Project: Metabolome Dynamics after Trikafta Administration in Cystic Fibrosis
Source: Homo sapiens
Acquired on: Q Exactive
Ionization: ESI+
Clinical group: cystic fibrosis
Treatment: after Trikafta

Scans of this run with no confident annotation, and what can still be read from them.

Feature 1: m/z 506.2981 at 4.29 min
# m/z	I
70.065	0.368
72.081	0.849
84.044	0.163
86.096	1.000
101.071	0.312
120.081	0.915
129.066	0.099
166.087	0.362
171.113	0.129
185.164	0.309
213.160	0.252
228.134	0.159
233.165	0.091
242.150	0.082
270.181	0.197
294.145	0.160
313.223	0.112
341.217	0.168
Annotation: Ion C25H40N5O6+, likely [M+H]+ of C25H39N5O6; structure open. Confidence 0.85.
Annotated peaks: 341.217 C16H29N4O4+ | 313.223 C15H29N4O3+ | 294.145 C14H20N3O4+ | 270.181 C13H24N3O3+ | 242.150 C11H20N3O3+ | 233.165 C14H21N2O+ | 228.134 C10H18N3O3+ | 213.160 C11H21N2O2+ | 185.164 C10H21N2O+ | 171.113 C8H15N2O2+ | 166.087 C9H12NO2+ | 129.066 C5H9N2O2+ | 120.081 C8H10N+ | 101.071 C4H9N2O+ | 86.096 C5H12N+ | 84.044 C4H6NO+ | 72.081 C4H10N+ | 70.065 C4H8N+

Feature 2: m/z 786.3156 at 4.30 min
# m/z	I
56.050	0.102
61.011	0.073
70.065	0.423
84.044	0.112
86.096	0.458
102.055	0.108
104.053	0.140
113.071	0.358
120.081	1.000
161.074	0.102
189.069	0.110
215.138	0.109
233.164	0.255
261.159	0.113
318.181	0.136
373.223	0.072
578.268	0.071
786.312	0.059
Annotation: Fragments with one fitting formula: 120.081 C8H10N+, 113.071 C5H9N2O+, 102.055 C4H8NO2+, 86.096 C5H12N+, 84.044 C4H6NO+, 70.065 C4H8N+, 56.050 C3H6N+. No formula scored well. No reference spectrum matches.

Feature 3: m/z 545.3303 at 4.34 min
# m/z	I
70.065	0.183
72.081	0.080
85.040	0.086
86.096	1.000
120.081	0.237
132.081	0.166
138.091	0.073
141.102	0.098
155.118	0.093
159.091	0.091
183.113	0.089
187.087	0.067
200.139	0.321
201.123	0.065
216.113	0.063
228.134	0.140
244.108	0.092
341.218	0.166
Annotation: Fragments with one fitting formula: 159.091 C10H11N2+, 155.118 C8H15N2O+, 141.102 C7H13N2O+, 138.091 C8H12NO+, 132.081 C9H10N+, 120.081 C8H10N+, 86.096 C5H12N+, 85.040 C3H5N2O+, 72.081 C4H10N+, 70.065 C4H8N+. Formula candidates: C24H45N6O8+ (score 0.17, explains 100%). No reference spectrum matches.

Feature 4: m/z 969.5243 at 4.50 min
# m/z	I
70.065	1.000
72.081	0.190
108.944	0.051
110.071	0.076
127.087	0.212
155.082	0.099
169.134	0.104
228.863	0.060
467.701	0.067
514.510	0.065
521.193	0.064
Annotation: Fragments with one fitting formula: 169.134 C9H17N2O+, 155.082 C7H11N2O2+, 127.087 C6H11N2O+, 110.071 C5H8N3+, 72.081 C4H10N+, 70.065 C4H8N+. No formula scored well. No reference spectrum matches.

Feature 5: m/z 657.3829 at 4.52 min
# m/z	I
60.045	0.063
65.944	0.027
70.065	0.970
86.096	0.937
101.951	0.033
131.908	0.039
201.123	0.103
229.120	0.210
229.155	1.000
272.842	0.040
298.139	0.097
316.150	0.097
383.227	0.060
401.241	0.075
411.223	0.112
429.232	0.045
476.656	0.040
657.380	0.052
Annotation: Tentative composition C30H53N6O10+. This ion alone may not settle the call. Confidence 0.81.
Annotated peaks: 657.380 C30H53N6O10+ (precursor) | 316.150 C13H22N3O6+ | 298.139 C13H20N3O5+ | 229.155 C11H21N2O3+ | 229.120 C11H13N6+ | 201.123 C9H17N2O3+ | 86.096 C5H12N+ | 70.065 C4H8N+ | 60.045 C2H6NO+

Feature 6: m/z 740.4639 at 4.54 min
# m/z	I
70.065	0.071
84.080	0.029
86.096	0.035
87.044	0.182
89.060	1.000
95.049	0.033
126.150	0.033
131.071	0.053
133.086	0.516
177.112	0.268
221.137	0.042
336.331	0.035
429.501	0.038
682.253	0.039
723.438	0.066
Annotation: Likely HO-PEG16-OH, OCCOCCOCCOCCOCCOCCOCCOCCOCCOCCOCCOCCOCCOCCOCCOCCO (C32H66O17, [M+NH4]+). Class: Organooxygen compounds. Confidence 0.82.
Annotated peaks: 723.438 C32H67O17+ loss of NH3 | 177.112 C8H17O4+ (piece *CCOCCOCCOCCO) | 133.086 C6H13O3+ (piece *CCOCCOCCO) | 131.071 C6H11O3+ | 89.060 C4H9O2+ (piece *CCOCCO) | 87.044 C4H7O2+
Chance of each structure for C32H66O17 [M+NH4]+: HO-PEG16-OH, OCCOCCOCCOCCOCCOCCOCCOCCOCCOCCOCCOCCOCCOCCOCCOCCO (0.82) | something else (0.18)

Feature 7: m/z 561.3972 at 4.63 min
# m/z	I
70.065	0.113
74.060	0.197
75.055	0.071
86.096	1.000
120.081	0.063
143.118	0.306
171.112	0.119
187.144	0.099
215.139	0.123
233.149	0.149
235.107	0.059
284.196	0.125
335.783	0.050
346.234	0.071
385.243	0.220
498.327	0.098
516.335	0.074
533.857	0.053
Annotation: Fragments with one fitting formula: 143.118 C7H15N2O+, 120.081 C8H10N+, 86.096 C5H12N+, 75.055 C2H7N2O+, 74.060 C3H8NO+, 70.065 C4H8N+. No formula scored well. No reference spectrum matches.

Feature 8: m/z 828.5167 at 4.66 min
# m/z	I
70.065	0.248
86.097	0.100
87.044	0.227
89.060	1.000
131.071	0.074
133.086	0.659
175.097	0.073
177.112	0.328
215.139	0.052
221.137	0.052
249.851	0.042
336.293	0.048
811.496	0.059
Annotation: Tentative composition C36H78NO19+. Class: Organooxygen compounds. Confidence 0.81.
Annotated peaks: 177.112 C8H17O4+ | 175.097 C8H15O4+ | 133.086 C6H13O3+ | 131.071 C6H11O3+ | 89.060 C4H9O2+ | 87.044 C4H7O2+

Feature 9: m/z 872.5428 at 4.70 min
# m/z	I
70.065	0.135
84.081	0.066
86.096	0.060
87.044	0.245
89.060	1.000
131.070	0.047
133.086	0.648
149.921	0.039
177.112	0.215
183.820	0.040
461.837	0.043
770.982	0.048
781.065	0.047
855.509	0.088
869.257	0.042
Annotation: Likely OCCOCCOCCOCCOCCOCCOCCOCCOCCOCCOCCOCCOCCOCCOCCOCCOCCOCCOCCO (C38H78O20, [M+NH4]+). Class: Organooxygen compounds. Confidence 0.71.
Annotated peaks: 177.112 C8H17O4+ (piece *CCOCCOCCOCCO) | 133.086 C6H13O3+ (piece *CCOCCOCCO) | 131.070 C6H11O3+ | 89.060 C4H9O2+ (piece *CCOCCO) | 87.044 C4H7O2+
Chance of each structure for C38H78O20 [M+NH4]+: OCCOCCOCCOCCOCCOCCOCCOCCOCCOCCOCCOCCOCCOCCOCCOCCOCCOCCOCCO (0.71) | something else (0.29)

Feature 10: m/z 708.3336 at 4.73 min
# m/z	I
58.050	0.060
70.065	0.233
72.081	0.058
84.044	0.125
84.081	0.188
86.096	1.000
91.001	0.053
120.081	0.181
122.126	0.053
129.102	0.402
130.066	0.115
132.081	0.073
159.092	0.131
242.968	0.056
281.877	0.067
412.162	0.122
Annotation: Fragments with one fitting formula: 159.092 C10H11N2+, 132.081 C9H10N+, 130.066 C9H8N+, 129.102 C6H13N2O+, 120.081 C8H10N+, 86.096 C5H12N+, 84.081 C5H10N+, 84.044 C4H6NO+, 72.081 C4H10N+, 70.065 C4H8N+. No formula scored well. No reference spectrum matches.

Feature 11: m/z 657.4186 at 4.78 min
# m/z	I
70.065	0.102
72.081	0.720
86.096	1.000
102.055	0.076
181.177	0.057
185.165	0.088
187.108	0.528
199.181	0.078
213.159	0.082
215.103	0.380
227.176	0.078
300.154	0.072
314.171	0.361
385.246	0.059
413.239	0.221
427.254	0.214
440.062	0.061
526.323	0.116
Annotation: Fragments with one fitting formula: 102.055 C4H8NO2+, 86.096 C5H12N+, 72.081 C4H10N+, 70.065 C4H8N+. No formula scored well. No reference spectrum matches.

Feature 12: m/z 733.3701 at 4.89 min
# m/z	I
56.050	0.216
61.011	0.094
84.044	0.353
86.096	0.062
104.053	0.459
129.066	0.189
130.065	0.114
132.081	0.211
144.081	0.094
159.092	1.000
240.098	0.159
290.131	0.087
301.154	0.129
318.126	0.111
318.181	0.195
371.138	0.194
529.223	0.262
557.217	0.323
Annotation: Tentative composition C34H53N8O8S+. Confidence 0.75.
Annotated peaks: 557.217 C26H33N6O6S+ | 318.181 C17H24N3O3+ | 240.098 C10H14N3O4+ | 159.092 C10H11N2+ | 144.081 C10H10N+ | 132.081 C9H10N+ | 130.065 C9H8N+ | 129.066 C5H9N2O2+ | 104.053 C4H10NS+ | 86.096 C5H12N+ | 84.044 C4H6NO+ | 61.011 C2H5S+ | 56.050 C3H6N+

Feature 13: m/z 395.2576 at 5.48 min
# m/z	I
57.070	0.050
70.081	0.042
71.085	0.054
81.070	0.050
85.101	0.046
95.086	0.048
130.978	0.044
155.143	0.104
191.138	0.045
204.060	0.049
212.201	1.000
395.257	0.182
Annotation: Ion C18H39N2O5S+, likely [M+H]+ of C18H38N2O5S; structure open. Confidence 0.72.
Annotated peaks: 395.257 C18H39N2O5S+ (precursor) | 212.201 C13H26NO+ | 191.138 C8H19N2O3+ | 155.143 C10H19O+ | 95.086 C7H11+ | 85.101 C6H13+ | 81.070 C6H9+ | 71.085 C5H11+ | 57.070 C4H9+
Chance of each structure: CCCCCCCCCC(=O)NCCC[N+](C)(C)CC(O)CS(=O)(=O)[O-] as [M+H]+ (0.30) | CCCCCCCCCC(=O)NCCC[N+](C)(C)CC(O)CS(=O)(=O)O as [M]+ (0.05) | something else (0.65)

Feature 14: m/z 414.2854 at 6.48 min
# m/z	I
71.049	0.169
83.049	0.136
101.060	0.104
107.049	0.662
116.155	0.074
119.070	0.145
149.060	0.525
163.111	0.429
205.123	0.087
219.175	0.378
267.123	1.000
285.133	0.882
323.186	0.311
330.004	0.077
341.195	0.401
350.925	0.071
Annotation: Composition C22H40NO6+; not identified further. Confidence 0.99.
Annotated peaks: 341.195 C18H29O6+ loss of C4H11N | 285.133 C14H21O6+ | 219.175 C15H23O+ | 205.123 C13H17O2+ | 163.111 C11H15O+ | 149.060 C9H9O2+ | 119.070 C5H11O3+ | 107.049 C7H7O+ | 101.060 C5H9O2+ | 83.049 C5H7O+ | 71.049 C4H7O+

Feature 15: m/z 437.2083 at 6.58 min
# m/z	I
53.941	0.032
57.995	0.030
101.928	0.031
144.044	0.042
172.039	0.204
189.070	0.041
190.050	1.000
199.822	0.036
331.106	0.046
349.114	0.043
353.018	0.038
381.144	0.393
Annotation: Formula candidates: C25H29N2O5+ (score 0.14, explains 65%). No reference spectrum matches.

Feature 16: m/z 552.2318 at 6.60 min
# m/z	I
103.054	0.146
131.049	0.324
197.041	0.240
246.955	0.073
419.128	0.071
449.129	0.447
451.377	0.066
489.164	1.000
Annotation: Ion C27H33F3N3O6+, likely [M+NH4]+ of C27H29F3N2O6; structure open. Class: Indoles and derivatives. Confidence 0.73.
Annotated peaks: 489.164 C25H24F3N2O5+ loss of C2H9NO | 103.054 C8H7+
Chance of each structure for C27H29F3N2O6 [M+NH4]+: CC(C)(CO)c1cc2cc(NC(=O)C3(c4ccc5c(c4)OC(F)(F)O5)CC3)c(F)cc2n1CC(O)CCO (0.22) | CC(C)(CO)c1cc2cc(NC(=O)C3(c4ccc5c(c4)OC(F)(F)O5)CC3)c(F)cc2n1CC(CO)CO (0.09) | COCC(C)(C)c1cc2cc(NC(=O)C3(c4ccc5c(c4)OC(F)(F)O5)CC3)c(F)cc2n1CC(O)CO (0.09) | CC(C)(CCO)c1cc2cc(NC(=O)C3(c4ccc5c(c4)OC(F)(F)O5)CC3)c(F)cc2n1CC(O)CO (0.08) | COCC(O)Cn1c(C(C)(C)CO)cc2cc(NC(=O)C3(c4ccc5c(c4)OC(F)(F)O5)CC3)c(F)cc21 (0.05) | something else (0.47)

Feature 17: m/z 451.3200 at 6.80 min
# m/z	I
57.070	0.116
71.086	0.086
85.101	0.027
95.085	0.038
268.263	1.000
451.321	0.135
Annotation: Ion C22H47N2O5S+, likely [M+H]+ of C22H46N2O5S; structure open. Confidence 0.76.
Annotated peaks: 451.321 C22H47N2O5S+ (precursor) | 268.263 C17H34NO+ | 71.086 C5H11+ | 57.070 C4H9+
Chance of each structure for C22H46N2O5S [M+H]+: CCCCCCCCCCCCCC(=O)NCCC[N+](C)(C)CC(O)CS(=O)(=O)[O-] (0.49) | something else (0.51)

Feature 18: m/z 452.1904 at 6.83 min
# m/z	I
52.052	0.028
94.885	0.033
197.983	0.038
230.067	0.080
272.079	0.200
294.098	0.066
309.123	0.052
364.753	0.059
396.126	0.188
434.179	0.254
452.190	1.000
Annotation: Tentative composition C21H27N5NaO5+. Confidence 0.50.
Annotated peaks: 452.190 C21H27N5NaO5+ (precursor) | 434.179 C21H25N5NaO4+ loss of H2O | 309.123 C18H17N2O3+ | 294.098 C15H12N5O2+ | 272.079 C15H11N3NaO+ | 230.067 C10H8N5O2+

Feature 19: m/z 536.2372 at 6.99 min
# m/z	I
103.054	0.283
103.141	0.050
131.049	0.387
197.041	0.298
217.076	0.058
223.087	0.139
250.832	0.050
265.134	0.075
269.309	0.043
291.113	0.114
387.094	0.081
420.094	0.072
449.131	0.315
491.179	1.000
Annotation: Losses from the precursor: C2H7N to 491.179. Fragments with one fitting formula: 103.054 C8H7+. Formula candidates: C27H35N3NaO7+ (score 0.35, explains 83%). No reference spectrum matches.

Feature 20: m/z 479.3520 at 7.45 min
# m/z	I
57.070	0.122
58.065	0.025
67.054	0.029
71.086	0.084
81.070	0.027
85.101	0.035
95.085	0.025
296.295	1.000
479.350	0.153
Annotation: Tentative composition C24H51N2O5S+. Confidence 0.69.
Annotated peaks: 479.350 C24H51N2O5S+ (precursor) | 296.295 C19H38NO+ | 71.086 C5H11+ | 57.070 C4H9+
Chance of each structure for C24H50N2O5S [M+H]+: CCCCCCCCCCCCCCCC(=O)NCCC[N+](C)(C)CC(O)CS(=O)(=O)[O-] (0.44) | something else (0.56)

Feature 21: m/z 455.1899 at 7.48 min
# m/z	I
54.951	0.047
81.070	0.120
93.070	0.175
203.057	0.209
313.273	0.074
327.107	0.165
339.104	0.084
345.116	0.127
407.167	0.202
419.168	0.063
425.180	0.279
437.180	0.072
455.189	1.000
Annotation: Losses from the precursor: H2O to 437.180, CH2O to 425.180, 2 H2O to 419.168. Fragments with one fitting formula: 93.070 C7H9+, 81.070 C6H9+. No formula scored well. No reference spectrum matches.

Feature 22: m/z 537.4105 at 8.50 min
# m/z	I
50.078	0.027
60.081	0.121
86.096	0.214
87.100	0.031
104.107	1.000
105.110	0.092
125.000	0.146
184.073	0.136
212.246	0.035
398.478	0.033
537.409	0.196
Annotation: Probably LPC O-20:1, C28H58NO6P, as [M+H]+. The selected precursor is its M+1 isotope peak. Confidence 0.84.

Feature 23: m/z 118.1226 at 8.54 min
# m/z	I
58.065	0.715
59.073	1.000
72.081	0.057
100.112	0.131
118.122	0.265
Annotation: Likely N,N-Diethylethanolamine, CCN(CC)CCO (C6H15NO, [M+H]+). Class: Organonitrogen compounds. Confidence 0.85.
Annotated peaks: 118.122 C6H16NO+ (precursor) | 100.112 C6H14N+ loss of H2O | 72.081 C4H10N+ loss of C2H6O | 58.065 C3H8N+ loss of C3H8O
Chance of each structure for C6H15NO [M+H]+: N,N-Diethylethanolamine, CCN(CC)CCO (0.85) | something else (0.15)

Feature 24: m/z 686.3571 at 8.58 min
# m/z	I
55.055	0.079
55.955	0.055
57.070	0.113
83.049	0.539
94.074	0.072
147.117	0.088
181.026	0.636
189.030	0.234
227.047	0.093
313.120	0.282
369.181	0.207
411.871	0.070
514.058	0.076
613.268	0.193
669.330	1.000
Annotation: Ion C34H58NO9P2+, likely [M+NH4]+ of C34H54O9P2; structure open. Confidence 0.76.
Annotated peaks: 669.330 C34H55O9P2+ loss of NH3 | 613.268 C30H47O9P2+ loss of C4H11N | 369.181 C19H30O5P+ | 313.120 C15H22O5P+ | 227.047 C10H12O4P+ | 189.030 C7H10O4P+ | 181.026 C5H10O5P+ | 147.117 C11H15+ | 83.049 C5H7O+ | 57.070 C4H9+ | 55.055 C4H7+

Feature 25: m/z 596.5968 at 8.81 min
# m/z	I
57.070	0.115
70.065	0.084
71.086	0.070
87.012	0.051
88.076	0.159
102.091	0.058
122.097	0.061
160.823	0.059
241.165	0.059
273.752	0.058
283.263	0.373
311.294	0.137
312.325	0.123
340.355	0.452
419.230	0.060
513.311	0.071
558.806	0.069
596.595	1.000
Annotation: Composition C38H78NO3+; not identified further. Confidence 1.00.
Annotated peaks: 596.595 C38H78NO3+ (precursor) | 312.325 C20H42NO+ | 311.294 C20H39O2+ | 283.263 C18H35O2+ | 71.086 C5H11+ | 57.070 C4H9+
